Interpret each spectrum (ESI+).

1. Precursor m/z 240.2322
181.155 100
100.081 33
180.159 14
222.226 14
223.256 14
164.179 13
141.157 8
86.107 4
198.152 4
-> Tentative composition C15H30NO+. This scan alone may not settle the call. Much of the strong signal is not assigned to this ion. Retention 4907 s.

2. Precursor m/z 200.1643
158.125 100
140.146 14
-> Tentative composition C11H22NO2+. Much of the strong signal is not assigned to this ion. Retention 4813 s.

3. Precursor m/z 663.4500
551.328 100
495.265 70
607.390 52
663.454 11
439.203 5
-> Likely Tris(2,4-di-tert-butylphenyl)phosphate, CC(C)(C)c1ccc(OP(=O)(Oc2ccc(C(C)(C)C)cc2C(C)(C)C)Oc2ccc(C(C)(C)C)cc2C(C)(C)C)c(C(C)(C)C)c1 or a close isomer (C42H63O4P, [M+H]+). Likely class: Organic phosphoric acids and derivatives. Retention 4822 s.
Peak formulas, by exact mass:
439.203: C26H32O4P+
495.265: C30H40O4P+
551.328: C34H48O4P+
607.390: C38H56O4P+ (C4H8 lost)
663.454: precursor
Possible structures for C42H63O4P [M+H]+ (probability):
Tris(2,4-di-tert-butylphenyl)phosphate, CC(C)(C)c1ccc(OP(=O)(Oc2ccc(C(C)(C)C)cc2C(C)(C)C)Oc2ccc(C(C)(C)C)cc2C(C)(C)C)c(C(C)(C)C)c1, p=0.49
tris(3,5-ditert-butylphenyl) phosphate, CC(C)(C)c1cc(OP(=O)(Oc2cc(C(C)(C)C)cc(C(C)(C)C)c2)Oc2cc(C(C)(C)C)cc(C(C)(C)C)c2)cc(C(C)(C)C)c1, p=0.04
something else, p=0.47

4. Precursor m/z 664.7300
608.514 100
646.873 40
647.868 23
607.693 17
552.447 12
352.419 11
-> Reads as inorganic or metal-containing ion. This scan alone may not settle the call. Retention 4886 s.

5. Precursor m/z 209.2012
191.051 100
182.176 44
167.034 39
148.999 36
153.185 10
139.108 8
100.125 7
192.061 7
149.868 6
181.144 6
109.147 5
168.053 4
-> Composition C13H25N2+; not identified further. This scan alone may not settle the call. Much of the strong signal is not assigned to this ion. Retention 4904 s.

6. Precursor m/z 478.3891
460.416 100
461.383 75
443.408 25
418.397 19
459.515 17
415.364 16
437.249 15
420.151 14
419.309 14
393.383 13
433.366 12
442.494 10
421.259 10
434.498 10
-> Tentative composition C29H52NO4+. This scan alone may not settle the call. Retention 4830 s.

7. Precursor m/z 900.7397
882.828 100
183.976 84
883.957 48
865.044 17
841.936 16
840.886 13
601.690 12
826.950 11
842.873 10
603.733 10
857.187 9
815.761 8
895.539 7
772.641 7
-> Tentative composition C52H103NO8P+. This scan alone may not settle the call. Retention 4850 s.

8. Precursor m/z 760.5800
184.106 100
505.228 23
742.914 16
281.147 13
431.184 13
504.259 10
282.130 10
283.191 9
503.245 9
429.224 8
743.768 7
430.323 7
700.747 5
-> Tentative composition C42H83NO8P+. This scan alone may not settle the call. Much of the strong signal is not assigned to this ion. Retention 4833 s.

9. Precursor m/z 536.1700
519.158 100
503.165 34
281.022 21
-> Reads as siloxane background ion. This scan alone may not settle the call. Retention 4880 s.

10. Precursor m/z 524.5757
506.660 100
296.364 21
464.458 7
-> Tentative composition C35H74NO+. Retention 4856 s.

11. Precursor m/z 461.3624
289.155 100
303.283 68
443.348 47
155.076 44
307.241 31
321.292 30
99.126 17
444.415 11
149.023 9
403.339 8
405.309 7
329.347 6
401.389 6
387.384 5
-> Tentative composition C29H49O4+. This scan alone may not settle the call. Much of the strong signal is not assigned to this ion. Retention 4866 s.

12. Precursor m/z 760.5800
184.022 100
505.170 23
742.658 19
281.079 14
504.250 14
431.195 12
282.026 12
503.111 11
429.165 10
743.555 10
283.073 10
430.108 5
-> Tentative composition C42H83NO8P+. This scan alone may not settle the call. Retention 4898 s.

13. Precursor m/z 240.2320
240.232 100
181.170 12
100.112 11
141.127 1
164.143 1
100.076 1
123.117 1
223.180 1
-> Tentative composition C15H30NO+. Retention 4839 s.

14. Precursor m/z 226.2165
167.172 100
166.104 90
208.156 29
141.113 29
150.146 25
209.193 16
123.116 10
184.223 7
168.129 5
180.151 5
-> Tentative composition C14H28NO+. This scan alone may not settle the call. Much of the strong signal is not assigned to this ion. Retention 4903 s.

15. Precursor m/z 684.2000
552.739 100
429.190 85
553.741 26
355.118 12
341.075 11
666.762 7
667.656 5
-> Reads as siloxane background ion. This scan alone may not settle the call. Retention 4860 s.

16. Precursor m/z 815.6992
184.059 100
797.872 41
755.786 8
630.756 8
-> Tentative composition C47H96N2O6P+. This scan alone may not settle the call. Retention 4825 s.

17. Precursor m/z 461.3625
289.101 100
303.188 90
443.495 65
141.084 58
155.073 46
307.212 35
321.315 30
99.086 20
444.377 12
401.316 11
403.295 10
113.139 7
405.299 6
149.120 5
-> Tentative composition C29H49O4+. This scan alone may not settle the call. Much of the strong signal is not assigned to this ion. Retention 4931 s.

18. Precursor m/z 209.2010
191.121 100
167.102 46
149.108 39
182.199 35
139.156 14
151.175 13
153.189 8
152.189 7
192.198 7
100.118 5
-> Composition C13H25N2+; not identified further. This scan alone may not settle the call. Much of the strong signal is not assigned to this ion. Retention 4841 s.

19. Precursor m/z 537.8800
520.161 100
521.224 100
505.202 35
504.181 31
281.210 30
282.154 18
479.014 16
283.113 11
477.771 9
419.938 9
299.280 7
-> Reads as inorganic or metal-containing ion. This scan alone may not settle the call. Retention 4892 s.

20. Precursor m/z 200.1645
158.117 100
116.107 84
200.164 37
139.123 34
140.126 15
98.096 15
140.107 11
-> Ion C11H22NO2+, likely [M+H]+ of C11H21NO2; structure open. Retention 4878 s.
Peak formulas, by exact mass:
98.096: C6H12N+
116.107: C6H14NO+ (C5H8O lost)
140.107: C8H14NO+ (C3H8O lost)
158.117: C8H16NO2+ (C3H6 lost)
200.164: precursor

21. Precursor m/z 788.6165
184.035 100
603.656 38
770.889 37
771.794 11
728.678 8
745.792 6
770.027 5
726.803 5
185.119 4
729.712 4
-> Tentative composition C44H87NO8P+. Retention 4883 s.

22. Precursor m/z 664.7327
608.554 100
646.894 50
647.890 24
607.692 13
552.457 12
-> Reads as inorganic or metal-containing ion. Retention 4820 s.

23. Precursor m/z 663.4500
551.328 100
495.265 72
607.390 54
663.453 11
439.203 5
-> Likely Tris(2,4-di-tert-butylphenyl)phosphate, CC(C)(C)c1ccc(OP(=O)(Oc2ccc(C(C)(C)C)cc2C(C)(C)C)Oc2ccc(C(C)(C)C)cc2C(C)(C)C)c(C(C)(C)C)c1 or a close isomer (C42H63O4P, [M+H]+). Likely class: Organic phosphoric acids and derivatives. Retention 4887 s.
Peak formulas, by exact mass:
439.203: C26H32O4P+
495.265: C30H40O4P+
551.328: C34H48O4P+
607.390: C38H56O4P+ (C4H8 lost)
663.453: precursor
Possible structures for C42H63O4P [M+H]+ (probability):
Tris(2,4-di-tert-butylphenyl)phosphate, CC(C)(C)c1ccc(OP(=O)(Oc2ccc(C(C)(C)C)cc2C(C)(C)C)Oc2ccc(C(C)(C)C)cc2C(C)(C)C)c(C(C)(C)C)c1, p=0.49
tris(3,5-ditert-butylphenyl) phosphate, CC(C)(C)c1cc(OP(=O)(Oc2cc(C(C)(C)C)cc(C(C)(C)C)c2)Oc2cc(C(C)(C)C)cc(C(C)(C)C)c2)cc(C(C)(C)C)c1, p=0.04
something else, p=0.47

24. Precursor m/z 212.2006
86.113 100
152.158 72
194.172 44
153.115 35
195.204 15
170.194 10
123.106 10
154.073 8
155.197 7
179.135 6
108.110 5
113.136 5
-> Tentative composition C13H26NO+. Much of the strong signal is not assigned to this ion. Retention 4870 s.

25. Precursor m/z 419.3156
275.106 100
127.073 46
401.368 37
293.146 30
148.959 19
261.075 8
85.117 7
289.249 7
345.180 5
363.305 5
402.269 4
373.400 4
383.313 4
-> Tentative composition C26H43O4+. This scan alone may not settle the call. Much of the strong signal is not assigned to this ion. Retention 4908 s.

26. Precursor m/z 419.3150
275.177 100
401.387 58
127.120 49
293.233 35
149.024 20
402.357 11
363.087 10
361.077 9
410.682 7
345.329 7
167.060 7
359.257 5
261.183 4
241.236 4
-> Tentative composition C26H43O4+. This scan alone may not settle the call. Much of the strong signal is not assigned to this ion. Retention 4844 s.

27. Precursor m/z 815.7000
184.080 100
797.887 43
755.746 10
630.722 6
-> Tentative composition C47H96N2O6P+. This scan alone may not settle the call. Retention 4889 s.

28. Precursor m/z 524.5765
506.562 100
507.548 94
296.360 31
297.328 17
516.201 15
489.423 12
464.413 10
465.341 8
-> Tentative composition C35H74NO+. Retention 4922 s.
Peak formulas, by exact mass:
506.562: C35H72N+ (H2O lost)
507.548: C35H71O+ (NH3 lost)
Possible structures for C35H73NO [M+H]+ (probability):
N-heptadecyl-N-octadecylhydroxylamine, CCCCCCCCCCCCCCCCCCN(O)CCCCCCCCCCCCCCCCC, p=0.09
18-(heptadecylamino)octadecan-7-ol, CCCCCCCCCCCCCCCCCNCCCCCCCCCCCC(O)CCCCCC, p=0.03
something else, p=0.88

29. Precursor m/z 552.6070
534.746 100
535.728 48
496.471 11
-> Reads as inorganic or metal-containing ion. This scan alone may not settle the call. Retention 4848 s.

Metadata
Sample origin: Homo sapiens
Instrument: LTQ Orbitrap Velos
Study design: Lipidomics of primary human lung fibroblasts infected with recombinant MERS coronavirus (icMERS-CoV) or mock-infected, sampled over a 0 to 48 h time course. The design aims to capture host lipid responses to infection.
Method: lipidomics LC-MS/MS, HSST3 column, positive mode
Material: primary lung fibroblasts
Time: 24 h
Treatment: mock infection (control)
Data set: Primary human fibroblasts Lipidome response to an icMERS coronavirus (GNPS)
